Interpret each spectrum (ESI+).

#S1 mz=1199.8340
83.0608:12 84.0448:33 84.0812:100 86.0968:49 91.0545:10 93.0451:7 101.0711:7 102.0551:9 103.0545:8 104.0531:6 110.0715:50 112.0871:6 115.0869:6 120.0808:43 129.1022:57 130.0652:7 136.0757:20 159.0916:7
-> Low-mass fragments fit 159.0916 C10H11N2+, 130.0652 C9H8N+, 120.0808 C8H10N+, 115.0869 C5H11N2O+, 112.0871 C5H10N3+, 110.0715 C5H8N3+, 103.0545 C8H7+, 102.0551 C4H8NO2+, 101.0711 C4H9N2O+, 93.0451 C5H5N2+, 91.0545 C7H7+, 86.0968 C5H12N+, 84.0812 C5H10N+, 84.0448 C4H6NO+, 83.0608 C4H7N2+. tR 6.0 min.

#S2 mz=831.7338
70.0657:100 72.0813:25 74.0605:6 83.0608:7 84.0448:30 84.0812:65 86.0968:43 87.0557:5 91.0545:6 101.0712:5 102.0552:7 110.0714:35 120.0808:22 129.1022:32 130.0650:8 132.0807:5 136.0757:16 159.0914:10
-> Low-mass fragments fit 159.0914 C10H11N2+, 130.0650 C9H8N+, 120.0808 C8H10N+, 110.0714 C5H8N3+, 102.0552 C4H8NO2+, 101.0712 C4H9N2O+, 91.0545 C7H7+, 86.0968 C5H12N+, 84.0812 C5H10N+, 84.0448 C4H6NO+, 83.0608 C4H7N2+, 74.0605 C3H8NO+, 72.0813 C4H10N+, 70.0657 C4H8N+. tR 6.0 min.

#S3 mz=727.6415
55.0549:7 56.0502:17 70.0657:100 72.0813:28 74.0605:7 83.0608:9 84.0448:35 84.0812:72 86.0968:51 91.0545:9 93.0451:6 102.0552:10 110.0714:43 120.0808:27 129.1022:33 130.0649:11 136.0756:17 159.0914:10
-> Low-mass fragments fit 159.0914 C10H11N2+, 130.0649 C9H8N+, 120.0808 C8H10N+, 110.0714 C5H8N3+, 102.0552 C4H8NO2+, 93.0451 C5H5N2+, 91.0545 C7H7+, 86.0968 C5H12N+, 84.0812 C5H10N+, 84.0448 C4H6NO+, 83.0608 C4H7N2+, 74.0605 C3H8NO+, 72.0813 C4H10N+, 70.0657 C4H8N+, 56.0502 C3H6N+, 55.0549 C4H7+. tR 6.0 min.

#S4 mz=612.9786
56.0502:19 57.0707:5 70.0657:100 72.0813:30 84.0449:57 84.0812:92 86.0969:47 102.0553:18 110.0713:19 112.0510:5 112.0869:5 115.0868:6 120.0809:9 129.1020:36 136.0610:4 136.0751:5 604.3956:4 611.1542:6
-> Low-mass fragments fit 120.0809 C8H10N+, 115.0868 C5H11N2O+, 110.0713 C5H8N3+, 102.0553 C4H8NO2+, 86.0969 C5H12N+, 84.0812 C5H10N+, 84.0449 C4H6NO+, 72.0813 C4H10N+, 70.0657 C4H8N+, 56.0502 C3H6N+. tR 6.1 min.

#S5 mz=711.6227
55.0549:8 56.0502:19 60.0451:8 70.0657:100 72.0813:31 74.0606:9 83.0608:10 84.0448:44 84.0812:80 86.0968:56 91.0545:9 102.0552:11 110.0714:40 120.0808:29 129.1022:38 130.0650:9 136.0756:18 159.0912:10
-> Tentative formulas, best first: C42H83N2O6+ (90% of fragment height). Under C42H83N2O6+: peaks explained: 159.0912 C10H11N2+, 136.0756 C8H10NO+, 130.0650 C9H8N+, 129.1022 C6H13N2O+, 120.0808 C8H10N+, 102.0552 C4H8NO2+, 91.0545 C7H7+, 86.0968 C5H12N+, 84.0812 C5H10N+, 84.0448 C4H6NO+, 83.0608 C4H7N2+, 74.0606 C3H8NO+, 72.0813 C4H10N+, 70.0657 C4H8N+, 60.0451 C2H6NO+, 56.0502 C3H6N+, 55.0549 C4H7+. tR 6.0 min.

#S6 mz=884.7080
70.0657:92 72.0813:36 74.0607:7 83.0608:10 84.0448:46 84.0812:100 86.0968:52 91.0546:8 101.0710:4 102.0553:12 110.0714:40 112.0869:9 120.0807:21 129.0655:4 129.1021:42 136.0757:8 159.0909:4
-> Low-mass fragments fit 136.0757 C8H10NO+, 120.0807 C8H10N+, 112.0869 C5H10N3+, 110.0714 C5H8N3+, 102.0553 C4H8NO2+, 91.0546 C7H7+, 86.0968 C5H12N+, 84.0812 C5H10N+, 84.0448 C4H6NO+, 83.0608 C4H7N2+, 74.0607 C3H8NO+, 72.0813 C4H10N+, 70.0657 C4H8N+. tR 6.1 min.

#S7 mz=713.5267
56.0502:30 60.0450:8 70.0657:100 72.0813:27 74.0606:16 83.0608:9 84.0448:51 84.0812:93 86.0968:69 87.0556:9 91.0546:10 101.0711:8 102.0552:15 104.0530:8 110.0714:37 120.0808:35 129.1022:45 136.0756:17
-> Low-mass fragments fit 120.0808 C8H10N+, 110.0714 C5H8N3+, 102.0552 C4H8NO2+, 101.0711 C4H9N2O+, 91.0546 C7H7+, 87.0556 C3H7N2O+, 86.0968 C5H12N+, 84.0812 C5H10N+, 84.0448 C4H6NO+, 83.0608 C4H7N2+, 74.0606 C3H8NO+, 72.0813 C4H10N+, 70.0657 C4H8N+, 60.0450 C2H6NO+, 56.0502 C3H6N+. tR 6.0 min.

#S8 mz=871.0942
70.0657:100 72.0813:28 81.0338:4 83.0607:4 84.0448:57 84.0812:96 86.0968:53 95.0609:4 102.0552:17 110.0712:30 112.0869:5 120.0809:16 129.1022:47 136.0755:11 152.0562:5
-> Low-mass fragments fit 129.1022 C6H13N2O+, 120.0809 C8H10N+, 110.0712 C5H8N3+, 102.0552 C4H8NO2+, 86.0968 C5H12N+, 84.0812 C5H10N+, 84.0448 C4H6NO+, 72.0813 C4H10N+, 70.0657 C4H8N+. tR 6.2 min.

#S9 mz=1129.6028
83.0608:12[C4H7N2+] 84.0448:30[C4H6NO+] 84.0812:100[C5H10N+] 86.0968:50[C5H12N+] 91.0545:9[C7H7+] 93.0450:9[C5H5N2+] 101.0710:7[C4H9N2O+] 102.0552:7[C4H8NO2+] 103.0542:7[C8H7+] 110.0714:60[C5H8N3+] 112.0871:6[C5H10N3+] 115.0866:6[C5H11N2O+] 120.0808:38[C8H10N+] 129.1022:52[C6H13N2O+] 130.0650:8[C9H8N+] 136.0757:20[C8H10NO+] 155.0816:5[C7H11N2O2+] 159.0914:13[C10H11N2+]
-> Ion formula probably C56H81N12O13+. tR 6.0 min.

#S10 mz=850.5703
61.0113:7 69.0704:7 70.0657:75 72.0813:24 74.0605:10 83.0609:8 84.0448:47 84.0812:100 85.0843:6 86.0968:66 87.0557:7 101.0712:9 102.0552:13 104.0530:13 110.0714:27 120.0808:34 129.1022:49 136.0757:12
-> Low-mass fragments fit 136.0757 C8H10NO+, 120.0808 C8H10N+, 110.0714 C5H8N3+, 102.0552 C4H8NO2+, 101.0712 C4H9N2O+, 87.0557 C3H7N2O+, 86.0968 C5H12N+, 84.0812 C5H10N+, 84.0448 C4H6NO+, 83.0609 C4H7N2+, 74.0605 C3H8NO+, 72.0813 C4H10N+, 70.0657 C4H8N+, 69.0704 C5H9+. tR 6.1 min.

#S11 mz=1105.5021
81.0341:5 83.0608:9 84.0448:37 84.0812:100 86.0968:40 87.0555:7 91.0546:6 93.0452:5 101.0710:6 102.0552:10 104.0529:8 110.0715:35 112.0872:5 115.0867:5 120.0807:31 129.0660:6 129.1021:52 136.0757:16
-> Low-mass fragments fit 129.0660 C5H9N2O2+, 120.0807 C8H10N+, 115.0867 C5H11N2O+, 112.0872 C5H10N3+, 110.0715 C5H8N3+, 102.0552 C4H8NO2+, 101.0710 C4H9N2O+, 91.0546 C7H7+, 87.0555 C3H7N2O+, 86.0968 C5H12N+, 84.0812 C5H10N+, 84.0448 C4H6NO+, 83.0608 C4H7N2+. tR 6.1 min.

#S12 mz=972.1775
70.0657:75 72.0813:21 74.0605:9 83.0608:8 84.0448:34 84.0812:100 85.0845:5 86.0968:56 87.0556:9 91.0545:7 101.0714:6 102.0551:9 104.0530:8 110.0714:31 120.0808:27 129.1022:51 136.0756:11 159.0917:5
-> Low-mass fragments fit 120.0808 C8H10N+, 110.0714 C5H8N3+, 102.0551 C4H8NO2+, 101.0714 C4H9N2O+, 91.0545 C7H7+, 87.0556 C3H7N2O+, 86.0968 C5H12N+, 84.0812 C5H10N+, 84.0448 C4H6NO+, 83.0608 C4H7N2+, 74.0605 C3H8NO+, 72.0813 C4H10N+, 70.0657 C4H8N+. tR 6.1 min.

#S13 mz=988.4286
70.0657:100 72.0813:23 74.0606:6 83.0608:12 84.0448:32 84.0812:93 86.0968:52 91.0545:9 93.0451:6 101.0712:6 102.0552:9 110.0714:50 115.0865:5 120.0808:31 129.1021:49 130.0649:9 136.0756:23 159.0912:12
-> Low-mass fragments fit 130.0649 C9H8N+, 120.0808 C8H10N+, 115.0865 C5H11N2O+, 110.0714 C5H8N3+, 102.0552 C4H8NO2+, 101.0712 C4H9N2O+, 93.0451 C5H5N2+, 91.0545 C7H7+, 86.0968 C5H12N+, 84.0812 C5H10N+, 84.0448 C4H6NO+, 83.0608 C4H7N2+, 74.0606 C3H8NO+, 72.0813 C4H10N+, 70.0657 C4H8N+. tR 6.0 min.

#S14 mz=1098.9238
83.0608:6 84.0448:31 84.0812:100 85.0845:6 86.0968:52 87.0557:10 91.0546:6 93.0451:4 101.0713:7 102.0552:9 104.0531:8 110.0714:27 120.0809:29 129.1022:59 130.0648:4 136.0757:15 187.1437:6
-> Low-mass fragments fit 136.0757 C8H10NO+, 120.0809 C8H10N+, 110.0714 C5H8N3+, 102.0552 C4H8NO2+, 101.0713 C4H9N2O+, 91.0546 C7H7+, 87.0557 C3H7N2O+, 86.0968 C5H12N+, 84.0812 C5H10N+, 84.0448 C4H6NO+, 83.0608 C4H7N2+. tR 6.0 min.

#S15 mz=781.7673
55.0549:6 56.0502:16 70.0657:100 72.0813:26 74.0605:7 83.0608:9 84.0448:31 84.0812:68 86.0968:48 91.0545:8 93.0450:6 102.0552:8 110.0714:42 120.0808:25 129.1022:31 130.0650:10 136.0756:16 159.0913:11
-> Low-mass fragments fit 159.0913 C10H11N2+, 130.0650 C9H8N+, 120.0808 C8H10N+, 110.0714 C5H8N3+, 102.0552 C4H8NO2+, 93.0450 C5H5N2+, 91.0545 C7H7+, 86.0968 C5H12N+, 84.0812 C5H10N+, 84.0448 C4H6NO+, 83.0608 C4H7N2+, 74.0605 C3H8NO+, 72.0813 C4H10N+, 70.0657 C4H8N+, 56.0502 C3H6N+, 55.0549 C4H7+. tR 6.0 min.

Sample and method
Organism: Mus musculus
Acquired on: Q Exactive Plus
Time: 17 days after infection
Strain: C3H/HeJ
Health: healthy
Method: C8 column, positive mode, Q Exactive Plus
Treatment: uninfected, no treatment
Material: oesophagus
Project: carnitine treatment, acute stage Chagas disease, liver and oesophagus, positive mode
